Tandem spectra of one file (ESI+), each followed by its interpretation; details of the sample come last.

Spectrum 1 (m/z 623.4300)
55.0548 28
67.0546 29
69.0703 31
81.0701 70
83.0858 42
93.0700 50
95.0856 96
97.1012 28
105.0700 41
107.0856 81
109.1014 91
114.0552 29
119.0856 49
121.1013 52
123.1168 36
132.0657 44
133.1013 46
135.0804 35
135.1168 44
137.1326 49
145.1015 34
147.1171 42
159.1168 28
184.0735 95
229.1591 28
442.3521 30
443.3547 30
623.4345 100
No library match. No formula scored well. Low-mass fragments fit 159.1168 C12H15+, 147.1171 C11H15+, 145.1015 C11H13+, 137.1326 C10H17+, 135.1168 C10H15+, 132.0657 C5H10NO3+, 123.1168 C9H15+, 119.0856 C9H11+, 114.0552 C5H8NO2+, 109.1014 C8H13+, 107.0856 C8H11+, 105.0700 C8H9+, 97.1012 C7H13+, 95.0856 C7H11+, 93.0700 C7H9+, 83.0858 C6H11+, 81.0701 C6H9+, 69.0703 C5H9+, 67.0546 C5H7+, 55.0548 C4H7+. RT = 5.4 min

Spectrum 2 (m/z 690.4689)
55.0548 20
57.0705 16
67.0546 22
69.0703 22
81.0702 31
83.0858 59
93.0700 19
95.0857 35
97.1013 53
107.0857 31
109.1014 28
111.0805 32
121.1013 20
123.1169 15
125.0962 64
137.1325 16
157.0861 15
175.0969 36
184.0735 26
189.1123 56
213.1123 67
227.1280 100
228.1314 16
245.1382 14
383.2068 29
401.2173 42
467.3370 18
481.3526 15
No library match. Ranked ion formulas (unconfirmed): C36H69NO9P+ 0.37. Low-mass fragments fit 137.1325 C10H17+, 123.1169 C9H15+, 109.1014 C8H13+, 107.0857 C8H11+, 97.1013 C7H13+, 95.0857 C7H11+, 93.0700 C7H9+, 83.0858 C6H11+, 81.0702 C6H9+, 69.0703 C5H9+, 67.0546 C5H7+, 57.0705 C4H9+, 55.0548 C4H7+. RT = 5.4 min

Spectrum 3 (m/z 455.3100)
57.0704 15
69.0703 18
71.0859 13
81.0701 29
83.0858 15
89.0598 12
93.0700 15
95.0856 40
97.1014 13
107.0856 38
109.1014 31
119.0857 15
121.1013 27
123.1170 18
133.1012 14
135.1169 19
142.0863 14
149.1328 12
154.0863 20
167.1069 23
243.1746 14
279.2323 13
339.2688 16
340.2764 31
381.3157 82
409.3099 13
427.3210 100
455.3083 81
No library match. No formula scored well. Low-mass fragments fit 149.1328 C11H17+, 135.1169 C10H15+, 123.1170 C9H15+, 119.0857 C9H11+, 109.1014 C8H13+, 107.0856 C8H11+, 97.1014 C7H13+, 95.0856 C7H11+, 93.0700 C7H9+, 89.0598 C4H9O2+, 83.0858 C6H11+, 81.0701 C6H9+, 71.0859 C5H11+, 69.0703 C5H9+, 57.0704 C4H9+. RT = 5.4 min

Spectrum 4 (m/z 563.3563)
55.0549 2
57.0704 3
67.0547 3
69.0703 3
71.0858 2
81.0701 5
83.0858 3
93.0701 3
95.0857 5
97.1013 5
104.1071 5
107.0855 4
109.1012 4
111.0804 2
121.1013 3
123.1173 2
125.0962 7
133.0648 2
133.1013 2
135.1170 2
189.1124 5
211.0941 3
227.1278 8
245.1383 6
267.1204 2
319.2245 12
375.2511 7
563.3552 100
Ion formula probably C30H52NaO8+. RT = 5.4 min.
Annotated peaks: 563.3552: C30H52NaO8+ (precursor); 375.2511: C21H36NaO4+; 319.2245: C18H32NaO3+; 267.1204: C12H20NaO5+; 245.1383: C12H21O5+; 227.1278: C12H19O4+; 211.0941: C9H16NaO4+; 189.1124: C9H17O4+; 135.1170: C10H15+; 133.0648: C9H9O+; 123.1173: C9H15+; 111.0804: C7H11O+; 109.1012: C8H13+; 107.0855: C8H11+; 97.1013: C7H13+; 95.0857: C7H11+; 93.0701: C7H9+; 83.0858: C6H11+; 81.0701: C6H9+; 71.0858: C5H11+; 69.0703: C5H9+; 67.0547: C5H7+; 57.0704: C4H9+; 55.0549: C4H7+

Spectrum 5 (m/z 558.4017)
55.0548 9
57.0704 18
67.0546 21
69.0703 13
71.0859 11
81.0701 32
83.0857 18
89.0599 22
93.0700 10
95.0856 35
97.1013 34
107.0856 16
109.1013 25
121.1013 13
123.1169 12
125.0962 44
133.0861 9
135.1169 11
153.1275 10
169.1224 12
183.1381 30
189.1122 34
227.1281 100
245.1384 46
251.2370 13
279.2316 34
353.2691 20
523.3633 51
Ion formula probably C30H56NO8+. RT = 5.5 min.
Annotated peaks: 523.3633: C30H51O7+ (loss of H2O + NH3); 353.2691: C21H37O4+; 279.2316: C18H31O2+; 251.2370: C17H31O+; 245.1384: C12H21O5+; 227.1281: C12H19O4+; 189.1122: C9H17O4+; 183.1381: C11H19O2+; 169.1224: C10H17O2+; 153.1275: C10H17O+; 135.1169: C10H15+; 123.1169: C9H15+; 109.1013: C8H13+; 107.0856: C8H11+; 97.1013: C7H13+; 95.0856: C7H11+; 93.0700: C7H9+; 83.0857: C6H11+; 81.0701: C6H9+; 71.0859: C5H11+; 69.0703: C5H9+; 67.0546: C5H7+; 57.0704: C4H9+; 55.0548: C4H7+

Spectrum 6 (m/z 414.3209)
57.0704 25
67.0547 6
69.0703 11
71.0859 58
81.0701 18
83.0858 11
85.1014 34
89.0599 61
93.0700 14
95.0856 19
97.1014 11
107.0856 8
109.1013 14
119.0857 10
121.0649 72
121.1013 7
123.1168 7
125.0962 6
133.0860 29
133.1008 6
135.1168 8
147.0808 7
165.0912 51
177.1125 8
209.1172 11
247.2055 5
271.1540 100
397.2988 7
Tentatively nonoxynol 4, CCCCCCCCCc1ccc(OCCOCCOCCOCCO)cc1 or a related isomer (C23H40O5, [M+NH4]+). (p = 0.50). RT = 5.4 min.
Annotated peaks: 271.1540: C14H23O5+; 209.1172: C12H17O3+; 165.0912: C10H13O2+; 147.0808: C10H11O+; 135.1168: C10H15+; 123.1168: C9H15+; 121.0649: C8H9O+; 119.0857: C9H11+; 109.1013: C8H13+; 107.0856: C8H11+; 97.1014: C7H13+; 95.0856: C7H11+; 93.0700: C7H9+; 85.1014: C6H13+; 83.0858: C6H11+; 81.0701: C6H9+; 71.0859: C5H11+; 69.0703: C5H9+; 67.0547: C5H7+; 57.0704: C4H9+
Structure candidates for C23H40O5 [M+NH4]+, most likely first: CCCCCCC(C)(C)c1ccc(OCCOCCOCCOCCO)cc1: 0.30; nonoxynol 4, CCCCCCCCCc1ccc(OCCOCCOCCOCCO)cc1: 0.19; none of these: 0.51

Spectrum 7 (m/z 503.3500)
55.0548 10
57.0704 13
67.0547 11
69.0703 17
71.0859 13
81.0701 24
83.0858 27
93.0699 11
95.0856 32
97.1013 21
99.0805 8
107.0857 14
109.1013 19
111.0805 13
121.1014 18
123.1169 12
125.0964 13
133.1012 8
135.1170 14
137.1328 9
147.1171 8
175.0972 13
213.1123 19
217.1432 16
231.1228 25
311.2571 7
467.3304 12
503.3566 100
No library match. Ranked ion formulas (unconfirmed): C27H52O6P+ 0.45; C26H51N2O5S+ 0.17; C29H47N2O5+ 0.10. Losses from the precursor: 2 H2O to 467.3304. Low-mass fragments fit 147.1171 C11H15+, 137.1328 C10H17+, 135.1170 C10H15+, 123.1169 C9H15+, 109.1013 C8H13+, 107.0857 C8H11+, 97.1013 C7H13+, 95.0856 C7H11+, 93.0699 C7H9+, 83.0858 C6H11+, 81.0701 C6H9+, 71.0859 C5H11+, 69.0703 C5H9+, 67.0547 C5H7+, 57.0704 C4H9+, 55.0548 C4H7+. RT = 5.4 min

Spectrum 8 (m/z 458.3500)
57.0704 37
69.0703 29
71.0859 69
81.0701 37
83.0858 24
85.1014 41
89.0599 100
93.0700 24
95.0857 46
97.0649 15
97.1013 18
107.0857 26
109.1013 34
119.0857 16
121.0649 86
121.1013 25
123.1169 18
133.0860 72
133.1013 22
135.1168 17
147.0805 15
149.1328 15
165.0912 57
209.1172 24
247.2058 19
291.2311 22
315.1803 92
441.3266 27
Tentatively CCCCCCCCCc1ccc(OCCOCCOCCOCCOCCO)cc1 or a related isomer (C25H44O6, [M+NH4]+). (p = 0.50). RT = 5.4 min.
Annotated peaks: 315.1803: C16H27O6+; 247.2058: C17H27O+; 209.1172: C12H17O3+; 165.0912: C10H13O2+; 149.1328: C11H17+; 147.0805: C10H11O+; 135.1168: C10H15+; 123.1169: C9H15+; 121.0649: C8H9O+; 119.0857: C9H11+; 109.1013: C8H13+; 107.0857: C8H11+; 97.1013: C7H13+; 97.0649: C6H9O+; 95.0857: C7H11+; 93.0700: C7H9+; 85.1014: C6H13+; 83.0858: C6H11+; 81.0701: C6H9+; 71.0859: C5H11+; 69.0703: C5H9+; 57.0704: C4H9+
Structure candidates for C25H44O6 [M+NH4]+, most likely first: CCCCCCC(C)(C)c1ccc(OCCOCCOCCOCCOCCO)cc1: 0.15; CCCCCCCCCc1ccc(OCCOCCOCCOCCOCCO)cc1: 0.12; none of these: 0.73

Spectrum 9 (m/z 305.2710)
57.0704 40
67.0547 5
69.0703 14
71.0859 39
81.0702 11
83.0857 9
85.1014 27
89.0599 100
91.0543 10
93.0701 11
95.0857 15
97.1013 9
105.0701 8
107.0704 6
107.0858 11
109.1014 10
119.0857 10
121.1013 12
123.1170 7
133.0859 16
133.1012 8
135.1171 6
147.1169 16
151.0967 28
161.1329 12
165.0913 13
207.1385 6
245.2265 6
Tentatively 2-[2-(2-undecoxyethoxy)ethoxy]ethanol, CCCCCCCCCCCOCCOCCOCCO or a related isomer (C17H36O4, [M+H]+). Class: Organooxygen compounds. (p = 0.61). RT = 5.4 min.
Annotated peaks: 161.1329: C12H17+; 151.0967: C6H15O4+; 147.1169: C11H15+; 135.1171: C10H15+; 123.1170: C9H15+; 119.0857: C9H11+; 109.1014: C8H13+; 107.0858: C8H11+; 107.0704: C4H11O3+; 105.0701: C8H9+; 97.1013: C7H13+; 95.0857: C7H11+; 93.0701: C7H9+; 91.0543: C7H7+; 85.1014: C6H13+; 83.0857: C6H11+; 81.0702: C6H9+; 71.0859: C5H11+; 69.0703: C5H9+; 67.0547: C5H7+; 57.0704: C4H9+
Structure candidates for C17H36O4 [M+H]+, most likely first: 2-[2-(2-undecoxyethoxy)ethoxy]ethanol, CCCCCCCCCCCOCCOCCOCCO: 0.61; none of these: 0.39

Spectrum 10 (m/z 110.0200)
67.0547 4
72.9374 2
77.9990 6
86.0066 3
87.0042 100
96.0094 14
Reads as magnesium adduct ion (MgC2H4N3O+). A better scan would help confirm this. (p = 0.90). RT = 5.4 min

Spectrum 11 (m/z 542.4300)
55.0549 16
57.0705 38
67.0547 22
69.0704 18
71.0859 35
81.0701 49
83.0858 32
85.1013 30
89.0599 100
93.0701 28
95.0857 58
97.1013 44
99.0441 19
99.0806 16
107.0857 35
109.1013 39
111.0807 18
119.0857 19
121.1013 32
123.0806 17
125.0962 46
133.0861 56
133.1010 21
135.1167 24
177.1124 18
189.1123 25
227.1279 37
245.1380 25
Likely formula C27H56O9 ([M+NH4]+, ion C27H60NO9+). Class: Organooxygen compounds. A better scan would help confirm this. (p = 0.86). RT = 5.4 min.
Annotated peaks: 245.1380: C12H21O5+; 227.1279: C12H19O4+; 189.1123: C9H17O4+; 177.1124: C8H17O4+; 135.1167: C10H15+; 119.0857: C9H11+; 111.0807: C7H11O+; 109.1013: C8H13+; 107.0857: C8H11+; 99.0806: C6H11O+; 99.0441: C5H7O2+; 97.1013: C7H13+; 95.0857: C7H11+; 93.0701: C7H9+; 89.0599: C4H9O2+; 85.1013: C6H13+; 83.0858: C6H11+; 81.0701: C6H9+; 71.0859: C5H11+; 69.0704: C5H9+; 67.0547: C5H7+; 57.0705: C4H9+; 55.0549: C4H7+
Structure candidates for C27H56O9 [M+NH4]+, most likely first: CCCCCCCCCCCOCCOCCOCCOCCOCCOCCOCCOCCO: 0.34; none of these: 0.66

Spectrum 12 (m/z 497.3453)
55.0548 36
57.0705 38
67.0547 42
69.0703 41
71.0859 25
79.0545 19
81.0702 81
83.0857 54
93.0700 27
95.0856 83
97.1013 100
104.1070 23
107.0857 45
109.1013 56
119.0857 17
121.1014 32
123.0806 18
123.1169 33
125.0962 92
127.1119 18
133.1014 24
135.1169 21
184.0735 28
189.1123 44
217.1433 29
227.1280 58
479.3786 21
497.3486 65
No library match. No formula scored well. Low-mass fragments fit 135.1169 C10H15+, 123.1169 C9H15+, 119.0857 C9H11+, 109.1013 C8H13+, 107.0857 C8H11+, 104.1070 C5H14NO+, 97.1013 C7H13+, 95.0856 C7H11+, 93.0700 C7H9+, 83.0857 C6H11+, 81.0702 C6H9+, 79.0545 C6H7+, 71.0859 C5H11+, 69.0703 C5H9+, 67.0547 C5H7+, 57.0705 C4H9+, 55.0548 C4H7+. RT = 5.4 min

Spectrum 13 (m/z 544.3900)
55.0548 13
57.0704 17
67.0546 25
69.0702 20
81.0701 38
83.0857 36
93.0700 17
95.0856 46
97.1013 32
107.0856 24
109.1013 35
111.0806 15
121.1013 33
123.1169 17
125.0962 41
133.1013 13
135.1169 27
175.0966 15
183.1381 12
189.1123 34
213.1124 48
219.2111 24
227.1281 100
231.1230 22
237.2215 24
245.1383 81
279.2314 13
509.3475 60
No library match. No formula scored well. Low-mass fragments fit 135.1169 C10H15+, 123.1169 C9H15+, 109.1013 C8H13+, 107.0856 C8H11+, 97.1013 C7H13+, 95.0856 C7H11+, 93.0700 C7H9+, 83.0857 C6H11+, 81.0701 C6H9+, 69.0702 C5H9+, 67.0546 C5H7+, 57.0704 C4H9+, 55.0548 C4H7+. RT = 5.4 min

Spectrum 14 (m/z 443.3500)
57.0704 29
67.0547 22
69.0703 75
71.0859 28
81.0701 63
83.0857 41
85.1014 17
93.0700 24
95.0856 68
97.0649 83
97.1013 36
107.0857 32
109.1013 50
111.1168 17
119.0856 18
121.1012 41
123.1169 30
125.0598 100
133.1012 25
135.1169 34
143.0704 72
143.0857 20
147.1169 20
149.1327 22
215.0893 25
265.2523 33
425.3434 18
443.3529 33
Ion formula probably C29H47O3+. A better scan would help confirm this. (p = 0.83). RT = 5.4 min.
Annotated peaks: 443.3529: C29H47O3+ (precursor); 425.3434: C29H45O2+ (loss of H2O); 265.2523: C18H33O+; 149.1327: C11H17+; 147.1169: C11H15+; 143.0857: C11H11+; 143.0704: C7H11O3+; 135.1169: C10H15+; 125.0598: C7H9O2+; 123.1169: C9H15+; 119.0856: C9H11+; 111.1168: C8H15+; 109.1013: C8H13+; 107.0857: C8H11+; 97.1013: C7H13+; 97.0649: C6H9O+; 95.0856: C7H11+; 93.0700: C7H9+; 85.1014: C6H13+; 83.0857: C6H11+; 81.0701: C6H9+; 71.0859: C5H11+; 69.0703: C5H9+; 67.0547: C5H7+; 57.0704: C4H9+

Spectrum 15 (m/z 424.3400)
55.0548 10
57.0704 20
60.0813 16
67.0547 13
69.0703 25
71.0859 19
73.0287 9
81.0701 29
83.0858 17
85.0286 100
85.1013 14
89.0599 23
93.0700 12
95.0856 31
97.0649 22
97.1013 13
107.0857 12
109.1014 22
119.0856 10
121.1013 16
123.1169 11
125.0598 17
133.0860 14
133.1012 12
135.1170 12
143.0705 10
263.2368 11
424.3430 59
Ion formula probably C25H46NO4+. (p = 0.57). RT = 5.3 min.
Annotated peaks: 424.3430: C25H46NO4+ (precursor); 263.2368: C18H31O+; 143.0705: C7H11O3+; 135.1170: C10H15+; 125.0598: C7H9O2+; 123.1169: C9H15+; 119.0856: C9H11+; 109.1014: C8H13+; 107.0857: C8H11+; 97.1013: C7H13+; 97.0649: C6H9O+; 95.0856: C7H11+; 93.0700: C7H9+; 85.1013: C6H13+; 85.0286: C4H5O2+; 83.0858: C6H11+; 81.0701: C6H9+; 73.0287: C3H5O2+; 71.0859: C5H11+; 69.0703: C5H9+; 67.0547: C5H7+; 60.0813: C3H10N+; 57.0704: C4H9+; 55.0548: C4H7+

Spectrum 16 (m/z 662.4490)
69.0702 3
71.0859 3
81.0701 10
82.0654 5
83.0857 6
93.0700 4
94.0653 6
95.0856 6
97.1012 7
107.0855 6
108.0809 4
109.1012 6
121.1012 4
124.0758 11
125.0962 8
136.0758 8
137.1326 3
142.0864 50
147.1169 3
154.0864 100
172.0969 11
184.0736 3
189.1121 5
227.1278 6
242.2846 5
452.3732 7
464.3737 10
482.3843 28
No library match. Ranked ion formulas (unconfirmed): C34H64NO11+ 0.32. Losses from the precursor: C6H12O6 to 482.3843. Low-mass fragments fit 109.1012 C8H13+, 107.0855 C8H11+, 97.1012 C7H13+, 95.0856 C7H11+, 94.0653 C6H8N+, 83.0857 C6H11+, 82.0654 C5H8N+, 81.0701 C6H9+. RT = 5.4 min

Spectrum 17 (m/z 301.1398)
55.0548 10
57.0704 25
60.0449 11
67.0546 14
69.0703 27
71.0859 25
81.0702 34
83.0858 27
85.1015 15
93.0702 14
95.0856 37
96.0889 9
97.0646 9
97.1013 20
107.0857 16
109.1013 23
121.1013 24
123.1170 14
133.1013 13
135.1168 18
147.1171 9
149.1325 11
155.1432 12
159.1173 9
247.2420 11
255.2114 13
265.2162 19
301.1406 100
Likely formula C16H22O4 ([M+Na]+, ion C16H22NaO4+). (p = 0.79). RT = 5.4 min.
Annotated peaks: 301.1406: C16H22NaO4+ (precursor); 159.1173: C12H15+; 155.1432: C10H19O+; 149.1325: C11H17+; 147.1171: C11H15+; 135.1168: C10H15+; 123.1170: C9H15+; 109.1013: C8H13+; 107.0857: C8H11+; 97.1013: C7H13+; 97.0646: C6H9O+; 95.0856: C7H11+; 93.0702: C7H9+; 85.1015: C6H13+; 83.0858: C6H11+; 81.0702: C6H9+; 71.0859: C5H11+; 69.0703: C5H9+; 67.0546: C5H7+; 57.0704: C4H9+; 55.0548: C4H7+

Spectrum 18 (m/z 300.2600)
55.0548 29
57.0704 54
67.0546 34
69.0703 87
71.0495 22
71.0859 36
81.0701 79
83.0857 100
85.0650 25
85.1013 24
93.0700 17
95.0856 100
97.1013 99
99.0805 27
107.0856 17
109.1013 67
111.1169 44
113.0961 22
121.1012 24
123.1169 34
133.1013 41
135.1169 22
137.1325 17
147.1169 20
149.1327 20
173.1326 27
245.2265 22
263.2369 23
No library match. No formula scored well. Low-mass fragments fit 97.1013 C7H13+, 95.0856 C7H11+, 93.0700 C7H9+, 85.1013 C6H13+, 83.0857 C6H11+, 81.0701 C6H9+, 71.0859 C5H11+, 71.0495 C4H7O+, 69.0703 C5H9+, 67.0546 C5H7+, 57.0704 C4H9+, 55.0548 C4H7+. RT = 5.4 min

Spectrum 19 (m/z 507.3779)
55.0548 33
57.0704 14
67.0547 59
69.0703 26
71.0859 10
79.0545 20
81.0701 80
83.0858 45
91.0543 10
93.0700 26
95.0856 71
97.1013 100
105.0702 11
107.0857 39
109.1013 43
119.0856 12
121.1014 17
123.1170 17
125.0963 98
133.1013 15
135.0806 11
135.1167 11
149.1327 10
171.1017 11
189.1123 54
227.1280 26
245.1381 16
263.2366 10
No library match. Ranked ion formulas (unconfirmed): C29H51N2O5+ 0.29; C27H56O6P+ 0.09. Low-mass fragments fit 149.1327 C11H17+, 135.1167 C10H15+, 123.1170 C9H15+, 119.0856 C9H11+, 109.1013 C8H13+, 107.0857 C8H11+, 105.0702 C8H9+, 97.1013 C7H13+, 95.0856 C7H11+, 93.0700 C7H9+, 91.0543 C7H7+, 83.0858 C6H11+, 81.0701 C6H9+, 79.0545 C6H7+, 71.0859 C5H11+, 69.0703 C5H9+, 67.0547 C5H7+, 57.0704 C4H9+, 55.0548 C4H7+. RT = 5.4 min

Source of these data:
Species: Homo sapiens
MS platform: Q Exactive
Sample: extract: ethanol-water (9:1); clinical group: healthy; material: oral cavity; method: C18 positive ESI, Q Exactive
Data set: Amerindians UrbanizationGradient
Repository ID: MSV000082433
